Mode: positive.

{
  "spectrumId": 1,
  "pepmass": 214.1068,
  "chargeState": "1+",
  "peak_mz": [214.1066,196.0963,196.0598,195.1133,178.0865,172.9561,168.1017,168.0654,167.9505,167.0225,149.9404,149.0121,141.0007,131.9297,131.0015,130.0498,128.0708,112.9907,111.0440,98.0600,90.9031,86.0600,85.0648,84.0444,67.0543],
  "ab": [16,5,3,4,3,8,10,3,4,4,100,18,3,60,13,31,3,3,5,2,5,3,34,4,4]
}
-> Composition C10H16NO4+; not identified further. May be an in-source fragment. Much of the strong signal is not assigned to this ion. Eluted at 2.3 min.

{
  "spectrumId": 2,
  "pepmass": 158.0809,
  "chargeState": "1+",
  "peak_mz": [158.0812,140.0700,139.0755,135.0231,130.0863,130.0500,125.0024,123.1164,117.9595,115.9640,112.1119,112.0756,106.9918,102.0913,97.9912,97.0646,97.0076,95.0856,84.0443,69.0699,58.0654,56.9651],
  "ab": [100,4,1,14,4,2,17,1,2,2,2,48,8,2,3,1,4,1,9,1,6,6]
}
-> C7H12NO3+; most likely C7H11NO3 as [M+H]+. No structure assigned. This scan alone may not settle the call. (p = 0.74). Eluted at 2.3 min.
Peak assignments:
58.0654 = C3H8N+
84.0443 = C4H6NO+ (loss of C3H6O2)
102.0913 = C5H12NO+ (loss of C2O2)
112.0756 = C6H10NO+ (loss of CH2O2)
130.0863 = C6H12NO2+ (loss of CO)
140.0700 = C7H10NO2+ (loss of H2O)
158.0812 = precursor

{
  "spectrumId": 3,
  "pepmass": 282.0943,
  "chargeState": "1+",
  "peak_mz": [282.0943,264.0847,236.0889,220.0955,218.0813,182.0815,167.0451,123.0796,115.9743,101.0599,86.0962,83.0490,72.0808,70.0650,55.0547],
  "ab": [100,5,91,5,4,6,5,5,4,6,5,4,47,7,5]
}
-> Best ion formula, uncertain: C11H17NNaO6+. Another ion of the same compound would help confirm this. (p = 0.71). Eluted at 2.3 min.
Peak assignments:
55.0547 = C4H7+
70.0650 = C4H8N+
72.0808 = C4H10N+
83.0490 = C5H7O+
86.0962 = C5H12N+
101.0599 = C5H9O2+
123.0796 = C8H11O+
182.0815 = C9H12NO3+
236.0889 = C10H15NNaO4+ (loss of CH2O2)
264.0847 = C11H15NNaO5+ (loss of H2O)
282.0943 = precursor

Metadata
Organism: Ceratotherium simum
Mass spectrometer: Q Exactive
Extract: 50% methanol
Material: feces
Method: LC-MS/MS, Q Exactive, DDA
Data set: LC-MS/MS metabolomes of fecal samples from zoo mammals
Tags: Feces
